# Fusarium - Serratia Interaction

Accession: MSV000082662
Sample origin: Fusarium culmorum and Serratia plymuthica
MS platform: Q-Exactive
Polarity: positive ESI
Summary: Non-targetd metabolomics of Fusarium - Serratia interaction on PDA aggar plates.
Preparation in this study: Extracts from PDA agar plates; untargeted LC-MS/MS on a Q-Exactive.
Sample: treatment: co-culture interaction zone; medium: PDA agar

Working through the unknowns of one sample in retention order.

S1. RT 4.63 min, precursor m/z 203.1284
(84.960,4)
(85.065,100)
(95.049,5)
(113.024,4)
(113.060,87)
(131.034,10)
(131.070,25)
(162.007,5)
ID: Ion formula probably C10H19O4+.
Assigned peaks: 85.065 C5H9O+ | 95.049 C6H7O+ | 113.060 C6H9O2+ loss of C4H10O2 | 131.034 C5H7O4+ loss of C5H12 | 131.070 C6H11O3+ loss of C4H8O

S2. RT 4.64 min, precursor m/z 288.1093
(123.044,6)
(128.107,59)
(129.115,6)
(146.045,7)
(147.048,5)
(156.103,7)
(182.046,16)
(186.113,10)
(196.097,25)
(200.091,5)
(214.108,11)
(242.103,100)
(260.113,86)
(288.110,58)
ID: Ion formula probably C12H18NO7+.
Assigned peaks: 123.044 C7H7O2+ | 128.107 C7H14NO+ | 146.045 C5H8NO4+ | 156.103 C8H14NO2+ | 182.046 C8H8NO4+ | 186.113 C9H16NO3+ | 196.097 C10H14NO3+ loss of C2H4O4 | 200.091 C9H14NO4+ loss of C3H4O3 | 214.108 C10H16NO4+ loss of C2H2O3 | 242.103 C11H16NO5+ loss of CH2O2 | 260.113 C11H18NO6+ loss of CO | 288.110 C12H18NO7+ (precursor)

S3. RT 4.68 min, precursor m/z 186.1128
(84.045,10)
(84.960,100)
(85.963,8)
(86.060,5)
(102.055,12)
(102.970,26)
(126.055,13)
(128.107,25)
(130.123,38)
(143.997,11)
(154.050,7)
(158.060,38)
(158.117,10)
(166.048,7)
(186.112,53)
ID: Composition C9H16NO3+; not identified further. This scan alone may not settle the call.

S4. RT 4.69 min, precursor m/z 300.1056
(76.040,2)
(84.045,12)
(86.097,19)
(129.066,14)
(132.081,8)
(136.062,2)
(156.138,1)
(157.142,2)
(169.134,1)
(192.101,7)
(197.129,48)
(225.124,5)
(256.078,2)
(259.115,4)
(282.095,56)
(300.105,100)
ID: Ion formula probably C11H19NNaO7+.
Assigned peaks: 76.040 C2H6NO2+ | 84.045 C4H6NO+ | 86.097 C5H12N+ | 132.081 C9H10N+ | 282.095 C11H17NNaO6+ loss of H2O | 300.105 C11H19NNaO7+ (precursor)

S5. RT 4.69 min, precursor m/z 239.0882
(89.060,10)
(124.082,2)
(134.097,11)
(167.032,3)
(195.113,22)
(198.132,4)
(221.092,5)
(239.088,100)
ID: Fragments with one fitting formula: 89.060 C4H9O2+.

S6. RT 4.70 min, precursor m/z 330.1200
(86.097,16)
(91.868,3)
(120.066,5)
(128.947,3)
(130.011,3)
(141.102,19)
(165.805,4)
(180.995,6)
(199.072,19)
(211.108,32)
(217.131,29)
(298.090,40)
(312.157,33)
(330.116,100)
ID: Fragments with one fitting formula: 120.066 C4H10NO3+, 86.097 C5H12N+.

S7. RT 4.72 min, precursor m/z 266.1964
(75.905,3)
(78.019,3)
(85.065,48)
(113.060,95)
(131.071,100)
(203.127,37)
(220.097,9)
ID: C12H28NO5+; most likely C12H24O5 as [M+NH4]+. No structure assigned.
Assigned peaks: 85.065 C5H9O+ | 113.060 C6H9O2+ | 131.071 C6H11O3+ | 203.127 C10H19O4+ loss of C2H9NO

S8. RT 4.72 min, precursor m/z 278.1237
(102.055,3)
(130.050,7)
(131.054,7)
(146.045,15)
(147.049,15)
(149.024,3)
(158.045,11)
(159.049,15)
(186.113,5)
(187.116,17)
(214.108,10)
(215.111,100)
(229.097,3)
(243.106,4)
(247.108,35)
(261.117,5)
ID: Composition C11H20NO7+; not identified further. This scan alone may not settle the call.

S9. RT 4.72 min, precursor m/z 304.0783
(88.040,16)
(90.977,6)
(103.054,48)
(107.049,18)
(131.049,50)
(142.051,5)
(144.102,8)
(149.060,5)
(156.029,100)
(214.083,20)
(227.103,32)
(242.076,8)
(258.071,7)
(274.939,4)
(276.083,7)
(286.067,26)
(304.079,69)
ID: Neutral losses: H2O to 286.067. Tentative formulas, best first: C10H14N3O8+ 0.77; C13H15NNaO6+ 0.13. The first would be C10H13N3O8 as [M+H]+. If C10H14N3O8+: peaks explained: 286.067 C10H12N3O7+, 276.083 C9H14N3O7+, 258.071 C9H12N3O6+, 214.083 C8H12N3O4+, 156.029 C6H6NO4+, 149.060 C9H9O2+, 144.102 C7H14NO2+, 142.051 C6H8NO3+, 131.049 C9H7O+, 107.049 C7H7O+, 103.054 C8H7+, 88.040 C3H6NO2+.

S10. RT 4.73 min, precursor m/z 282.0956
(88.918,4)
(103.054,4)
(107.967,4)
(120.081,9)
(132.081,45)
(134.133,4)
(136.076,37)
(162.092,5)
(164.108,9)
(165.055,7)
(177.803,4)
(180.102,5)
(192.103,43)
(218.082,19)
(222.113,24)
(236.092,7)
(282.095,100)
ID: Tentative formulas, best first: C13H16NO6+ 0.69. The first would be C13H15NO6 as [M+H]+. If C13H16NO6+: fragments: 236.092 C12H14NO4+, 218.082 C12H12NO3+, 192.103 C11H14NO2+, 180.102 C10H14NO2+, 165.055 C9H9O3+, 164.108 C10H14NO+, 162.092 C10H12NO+, 136.076 C8H10NO+, 132.081 C9H10N+, 120.081 C8H10N+, 103.054 C8H7+.

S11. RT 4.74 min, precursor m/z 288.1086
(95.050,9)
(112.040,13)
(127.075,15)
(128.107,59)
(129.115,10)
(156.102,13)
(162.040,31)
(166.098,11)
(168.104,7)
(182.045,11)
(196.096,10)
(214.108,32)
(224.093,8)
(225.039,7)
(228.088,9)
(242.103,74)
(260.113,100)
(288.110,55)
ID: Ion formula probably C12H18NO7+. Another ion of the same compound would help confirm this.
Assigned peaks: 95.050 C6H7O+ | 112.040 C5H6NO2+ | 127.075 C7H11O2+ | 128.107 C7H14NO+ | 156.102 C8H14NO2+ | 162.040 C5H8NO5+ | 166.098 C10H14O2+• | 182.045 C8H8NO4+ | 196.096 C10H14NO3+ loss of C2H4O4 | 214.108 C10H16NO4+ loss of C2H2O3 | 224.093 C11H14NO4+ loss of CH2O2 + H2O | 225.039 C10H9O6+ loss of C2H9NO | 228.088 C10H14NO5+ loss of C2H4O2 | 242.103 C11H16NO5+ loss of CH2O2 | 260.113 C11H18NO6+ loss of CO | 288.110 C12H18NO7+ (precursor)

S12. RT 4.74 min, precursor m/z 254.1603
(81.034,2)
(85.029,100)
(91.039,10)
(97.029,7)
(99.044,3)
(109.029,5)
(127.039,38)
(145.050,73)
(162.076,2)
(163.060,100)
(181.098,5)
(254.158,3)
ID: C10H24NO6+; most likely C10H20O6 as [M+NH4]+. No structure assigned. Much of the strong signal is not assigned to this ion.

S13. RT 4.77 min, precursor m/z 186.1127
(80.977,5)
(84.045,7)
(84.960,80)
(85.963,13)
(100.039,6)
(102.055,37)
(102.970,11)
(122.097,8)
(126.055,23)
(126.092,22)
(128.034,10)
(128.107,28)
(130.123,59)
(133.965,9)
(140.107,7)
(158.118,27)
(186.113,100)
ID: C9H16NO3+; most likely C9H15NO3 as [M+H]+. No structure assigned.
Assigned peaks: 84.045 C4H6NO+ | 100.039 C4H6NO2+ loss of C5H10O | 102.055 C4H8NO2+ loss of C5H8O | 122.097 C8H12N+ loss of CH2O2 + H2O | 126.055 C6H8NO2+ loss of C3H8O | 126.092 C7H12NO+ loss of C2H4O2 | 128.034 C5H6NO3+ loss of C4H10 | 128.107 C7H14NO+ loss of C2H2O2 | 130.123 C7H16NO+ loss of C2O2 | 140.107 C8H14NO+ loss of CH2O2 | 158.118 C8H16NO2+ loss of CO | 186.113 C9H16NO3+ (precursor)

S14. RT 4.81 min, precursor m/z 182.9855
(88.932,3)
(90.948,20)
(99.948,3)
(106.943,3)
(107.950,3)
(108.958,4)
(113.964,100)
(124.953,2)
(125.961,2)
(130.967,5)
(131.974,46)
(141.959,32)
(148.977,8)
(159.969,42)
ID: Likely inorganic or metal-containing ion.

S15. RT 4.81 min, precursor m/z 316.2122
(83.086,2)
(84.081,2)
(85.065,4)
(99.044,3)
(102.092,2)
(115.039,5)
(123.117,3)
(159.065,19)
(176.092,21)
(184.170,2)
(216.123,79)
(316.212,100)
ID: [M+H]+ of C16H29NO5; best candidate, uncertain: COC(=O)CCC(=O)OCCN1C(C)(C)CC(O)CC1(C)C.
Possible structures for C16H29NO5 [M+H]+ (probability): COC(=O)CCC(=O)OCCN1C(C)(C)CC(O)CC1(C)C: 66% | C=C(CC(=O)OC)OOCCN1C(C)(C)CC(O)CC1(C)C: 6% | COC(=O)CCC(=O)OCCN1C(C)(C)CCC(O)C1(C)C: 3% | not listed: 25%
Assigned peaks: 85.065 C5H9O+ | 115.039 C5H7O3+ | 159.065 C7H11O4+ | 176.092 C7H14NO4+ | 216.123 C10H18NO4+ | 316.212 C16H30NO5+ (precursor)

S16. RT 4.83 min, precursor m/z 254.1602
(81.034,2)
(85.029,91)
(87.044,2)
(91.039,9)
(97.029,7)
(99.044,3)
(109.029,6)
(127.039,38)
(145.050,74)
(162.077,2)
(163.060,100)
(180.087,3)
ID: C10H24NO6+; most likely C10H20O6 as [M+NH4]+. No structure assigned. Much of the strong signal is not assigned to this ion.

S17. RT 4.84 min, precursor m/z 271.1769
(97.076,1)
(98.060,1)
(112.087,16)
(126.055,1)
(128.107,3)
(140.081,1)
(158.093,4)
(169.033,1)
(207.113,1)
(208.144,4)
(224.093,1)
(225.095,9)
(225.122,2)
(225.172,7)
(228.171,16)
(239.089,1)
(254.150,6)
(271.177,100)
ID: C12H23N4O3+; most likely C12H22N4O3 as [M+H]+. No structure assigned. Likely class: Carboxylic acids and derivatives.
Assigned peaks: 97.076 C5H9N2+ | 98.060 C5H8NO+ | 112.087 C5H10N3+ | 126.055 C6H8NO2+ | 128.107 C7H14NO+ | 158.093 C6H12N3O2+ | 208.144 C11H18N3O+ loss of CH5NO2 | 225.172 C11H21N4O+ loss of CH2O2 | 228.171 C11H22N3O2+ loss of HNCO | 254.150 C12H20N3O3+ loss of NH3 | 271.177 C12H23N4O3+ (precursor)

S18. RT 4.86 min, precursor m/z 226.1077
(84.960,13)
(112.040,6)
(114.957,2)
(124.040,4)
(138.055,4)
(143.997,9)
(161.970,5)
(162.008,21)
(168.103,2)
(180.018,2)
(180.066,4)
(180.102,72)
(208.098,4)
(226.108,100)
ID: C11H16NO4+; most likely C11H15NO4 as [M+H]+. No structure assigned. Likely class: Carboxylic acids and derivatives.
Possible structures for C11H15NO4 [M+H]+ (probability): CC(C)CC(C(=O)O)N(C=O)c1ccco1 (in silico): 15% | not listed: 85%
Assigned peaks: 112.040 C5H6NO2+ | 124.040 C6H6NO2+ | 138.055 C7H8NO2+ loss of C4H8O2 | 180.066 C9H10NO3+ loss of C2H6O | 180.102 C10H14NO2+ loss of CH2O2 | 208.098 C11H14NO3+ loss of H2O | 226.108 C11H16NO4+ (precursor)

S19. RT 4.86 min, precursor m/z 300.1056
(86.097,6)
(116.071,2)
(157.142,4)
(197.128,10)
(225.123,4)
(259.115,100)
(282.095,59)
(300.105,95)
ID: Neutral losses: H2O to 282.095. Fragments with one fitting formula: 86.097 C5H12N+.

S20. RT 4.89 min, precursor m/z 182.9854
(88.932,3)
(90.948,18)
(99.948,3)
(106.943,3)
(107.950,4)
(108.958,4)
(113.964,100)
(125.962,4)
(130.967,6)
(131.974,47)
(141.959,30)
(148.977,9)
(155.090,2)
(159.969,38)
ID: Likely inorganic or metal-containing ion.

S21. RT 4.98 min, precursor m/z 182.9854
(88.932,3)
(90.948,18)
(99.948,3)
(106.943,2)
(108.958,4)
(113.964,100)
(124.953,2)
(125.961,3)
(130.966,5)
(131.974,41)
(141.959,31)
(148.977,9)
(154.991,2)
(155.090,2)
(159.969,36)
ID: Likely inorganic or metal-containing ion.

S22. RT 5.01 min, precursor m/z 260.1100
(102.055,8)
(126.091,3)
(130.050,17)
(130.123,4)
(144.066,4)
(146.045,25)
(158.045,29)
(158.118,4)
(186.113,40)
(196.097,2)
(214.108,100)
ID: Fragments with one fitting formula: 102.055 C4H8NO2+.

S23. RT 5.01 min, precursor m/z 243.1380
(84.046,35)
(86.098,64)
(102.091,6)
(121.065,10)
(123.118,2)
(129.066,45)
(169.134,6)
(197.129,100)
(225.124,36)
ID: Fragments with one fitting formula: 86.098 C5H12N+.

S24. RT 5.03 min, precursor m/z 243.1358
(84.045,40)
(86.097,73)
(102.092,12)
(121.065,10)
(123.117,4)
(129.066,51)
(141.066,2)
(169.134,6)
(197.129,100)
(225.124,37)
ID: C11H19N2O4+; most likely C11H18N2O4 as [M+H]+. No structure assigned. Likely class: Carboxylic acids and derivatives.
Possible structures for C11H18N2O4 [M+H]+ (probability): 3-(5-butan-2-yl-3,6-dioxopiperazin-2-yl)propanoic acid, CCC(C)C1NC(=O)C(CCC(=O)O)NC1=O: 7% | PyroglutamylIsoleucine, CCC(C)C(NC(=O)C1CCC(=O)N1)C(=O)O: 6% | Pyroglutamylleucine, CC(C)CC(NC(=O)C1CCC(=O)N1)C(=O)O: 5% | not listed: 82%
Assigned peaks: 84.045 C4H6NO+ | 86.097 C5H12N+ | 102.092 C5H12NO+ | 121.065 C8H9O+ | 123.117 C9H15+ | 129.066 C5H9N2O2+ | 169.134 C9H17N2O+ loss of C2H2O3 | 197.129 C10H17N2O2+ loss of CH2O2 | 225.124 C11H17N2O3+ loss of H2O

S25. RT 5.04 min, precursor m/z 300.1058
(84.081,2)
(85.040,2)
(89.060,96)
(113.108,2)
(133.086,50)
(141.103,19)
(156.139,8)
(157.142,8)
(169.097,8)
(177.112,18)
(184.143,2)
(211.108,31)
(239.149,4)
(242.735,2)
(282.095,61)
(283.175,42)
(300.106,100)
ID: Neutral losses: H2O to 282.095. Tentative formulas, best first: C11H19NNaO7+ 0.65. The first would be C11H19NO7 as [M+Na]+. If C11H19NNaO7+: main product ions: 282.095 C11H17NNaO6+, 177.112 C8H17O4+, 133.086 C6H13O3+, 89.060 C4H9O2+.
